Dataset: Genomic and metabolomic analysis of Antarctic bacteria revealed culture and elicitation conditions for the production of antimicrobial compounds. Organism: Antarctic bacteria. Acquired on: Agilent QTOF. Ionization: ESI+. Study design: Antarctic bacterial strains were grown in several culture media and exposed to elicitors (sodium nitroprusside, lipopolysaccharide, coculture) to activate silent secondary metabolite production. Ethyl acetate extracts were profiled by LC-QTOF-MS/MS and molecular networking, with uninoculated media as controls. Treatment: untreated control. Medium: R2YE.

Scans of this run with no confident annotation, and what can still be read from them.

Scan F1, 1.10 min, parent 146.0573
Very strong (above 60% of base peak):
77.036	65.036
Strong (25-60%):
91.050	51.019	95.038	117.052	121.071
Medium (5-25%):
54.983	53.036	89.034	120.044	52.025	78.044	88.016	101.032	114.029	102.963	62.012	107.054	92.046 [C4H7NNa+ loss of C3H2O]
Assignment: Likely formula C7H9NO ([M+Na]+, ion C7H9NNaO+). A better scan would help confirm this. Estimated probability 0.76.
Chance of each structure for C7H9NO [M+Na]+: 2-Acetyl-1-methylpyrrole, CC(=O)c1cccn1C 7% | o-Anisidine, COc1ccccc1N 4% | 4-Ethyl-1H-pyrrole-2-carbaldehyde, CCc1c[nH]c(C=O)c1 3% | other 86%

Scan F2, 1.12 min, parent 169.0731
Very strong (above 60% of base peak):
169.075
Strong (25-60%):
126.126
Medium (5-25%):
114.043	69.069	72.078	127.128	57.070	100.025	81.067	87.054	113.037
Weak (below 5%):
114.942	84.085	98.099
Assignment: Small ions: 57.070 C4H9+.

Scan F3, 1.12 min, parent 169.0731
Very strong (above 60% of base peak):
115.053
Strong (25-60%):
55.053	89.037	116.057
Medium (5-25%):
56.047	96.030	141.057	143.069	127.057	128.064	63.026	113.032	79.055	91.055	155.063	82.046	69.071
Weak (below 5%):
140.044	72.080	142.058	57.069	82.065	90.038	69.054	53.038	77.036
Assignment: Small ions: 91.055 C7H7+, 79.055 C6H7+.

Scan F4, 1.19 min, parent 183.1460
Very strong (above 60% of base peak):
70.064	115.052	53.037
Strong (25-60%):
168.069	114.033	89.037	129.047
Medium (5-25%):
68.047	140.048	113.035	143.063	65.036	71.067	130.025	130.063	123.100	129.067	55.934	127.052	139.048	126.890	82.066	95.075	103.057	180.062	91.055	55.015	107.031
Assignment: Small ions: 70.064 C4H8N+.

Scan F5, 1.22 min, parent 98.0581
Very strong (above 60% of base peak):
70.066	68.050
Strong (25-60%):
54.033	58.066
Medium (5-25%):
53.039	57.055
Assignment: Small ions: 58.066 C3H8N+, 54.033 C3H4N+.

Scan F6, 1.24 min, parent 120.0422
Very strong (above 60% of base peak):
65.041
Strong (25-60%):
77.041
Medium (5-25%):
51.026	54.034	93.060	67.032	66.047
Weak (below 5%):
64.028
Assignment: Tentative composition C5H7NNaO+. Another ion of the same compound would help confirm this. Some main peaks are unassigned, so the spectrum may be mixed.

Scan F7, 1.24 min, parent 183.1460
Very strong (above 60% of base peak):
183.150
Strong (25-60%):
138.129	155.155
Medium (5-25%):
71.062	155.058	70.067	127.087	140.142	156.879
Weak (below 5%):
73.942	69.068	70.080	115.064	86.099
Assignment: Precursor loses HNCO to 140.142. Small ions: 140.142 C9H18N+.

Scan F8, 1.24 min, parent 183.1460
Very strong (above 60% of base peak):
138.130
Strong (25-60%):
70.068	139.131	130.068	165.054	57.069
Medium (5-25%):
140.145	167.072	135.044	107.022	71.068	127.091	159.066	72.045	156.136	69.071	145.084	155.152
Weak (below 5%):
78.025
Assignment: Precursor loses HCN to 156.136. Small ions: 155.152 C9H19N2+, 57.069 C4H9+.

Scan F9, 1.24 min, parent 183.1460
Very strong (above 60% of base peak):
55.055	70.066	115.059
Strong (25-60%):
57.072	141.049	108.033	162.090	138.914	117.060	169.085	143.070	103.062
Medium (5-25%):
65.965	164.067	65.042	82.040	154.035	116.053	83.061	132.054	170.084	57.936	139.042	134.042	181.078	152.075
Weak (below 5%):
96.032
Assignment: Not annotated.

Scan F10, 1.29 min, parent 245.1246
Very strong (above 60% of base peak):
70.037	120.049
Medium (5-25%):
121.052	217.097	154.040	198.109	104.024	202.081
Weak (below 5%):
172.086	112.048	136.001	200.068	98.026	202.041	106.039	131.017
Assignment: Tentative composition C12H18N2NaO2+. Another ion of the same compound would help confirm this.

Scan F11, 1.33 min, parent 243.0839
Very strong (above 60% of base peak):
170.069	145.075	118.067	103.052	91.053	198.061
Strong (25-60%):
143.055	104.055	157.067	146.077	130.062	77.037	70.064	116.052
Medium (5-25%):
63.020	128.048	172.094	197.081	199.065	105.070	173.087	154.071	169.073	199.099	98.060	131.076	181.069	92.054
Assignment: Precursor loses CH3NO to 198.061, C6H12O6 to 63.020. Small ions: 105.070 C8H9+, 70.064 C4H8N+.

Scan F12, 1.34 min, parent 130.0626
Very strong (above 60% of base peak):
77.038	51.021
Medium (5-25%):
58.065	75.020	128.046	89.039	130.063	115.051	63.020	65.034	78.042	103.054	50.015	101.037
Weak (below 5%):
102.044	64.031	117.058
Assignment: Small ions: 77.038 C6H5+, 58.065 C3H8N+.

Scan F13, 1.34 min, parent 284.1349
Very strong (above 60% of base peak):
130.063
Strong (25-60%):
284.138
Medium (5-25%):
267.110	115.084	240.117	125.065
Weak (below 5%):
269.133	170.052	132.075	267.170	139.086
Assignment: Precursor loses NH3 to 267.110.

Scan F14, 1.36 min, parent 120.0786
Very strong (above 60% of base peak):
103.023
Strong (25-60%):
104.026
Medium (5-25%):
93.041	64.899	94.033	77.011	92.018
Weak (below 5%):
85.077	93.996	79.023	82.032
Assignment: Tentative composition C6H11NNa+. Another ion of the same compound would help confirm this.

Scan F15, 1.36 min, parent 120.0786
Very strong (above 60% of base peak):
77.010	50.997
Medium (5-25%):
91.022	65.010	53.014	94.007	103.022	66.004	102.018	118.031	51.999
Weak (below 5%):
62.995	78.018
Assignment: Tentative composition C6H11NNa+. Another ion of the same compound would help confirm this. Some main peaks are unassigned, so the spectrum may be mixed.

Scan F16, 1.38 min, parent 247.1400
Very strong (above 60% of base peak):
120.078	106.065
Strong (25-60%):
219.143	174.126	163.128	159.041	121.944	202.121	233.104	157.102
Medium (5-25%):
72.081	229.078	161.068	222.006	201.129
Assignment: Small ions: 106.065 C7H8N+, 72.081 C4H10N+.

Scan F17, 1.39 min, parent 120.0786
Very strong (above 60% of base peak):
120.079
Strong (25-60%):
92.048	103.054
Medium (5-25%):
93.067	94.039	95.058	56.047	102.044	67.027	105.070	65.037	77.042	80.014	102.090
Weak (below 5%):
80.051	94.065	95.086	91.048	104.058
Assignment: Tentative composition C6H11NNa+. Another ion of the same compound would help confirm this.

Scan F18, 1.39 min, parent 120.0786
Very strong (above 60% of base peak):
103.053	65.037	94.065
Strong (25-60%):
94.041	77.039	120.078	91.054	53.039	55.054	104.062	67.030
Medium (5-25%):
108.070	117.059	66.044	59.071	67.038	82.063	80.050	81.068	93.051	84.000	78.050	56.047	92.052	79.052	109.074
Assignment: Tentative composition C6H11NNa+. Another ion of the same compound would help confirm this.

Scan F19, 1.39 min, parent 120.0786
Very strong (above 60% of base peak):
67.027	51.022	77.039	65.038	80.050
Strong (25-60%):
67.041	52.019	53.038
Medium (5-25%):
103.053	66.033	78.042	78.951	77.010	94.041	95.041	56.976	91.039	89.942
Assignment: Tentative composition C6H11NNa+. Another ion of the same compound would help confirm this.
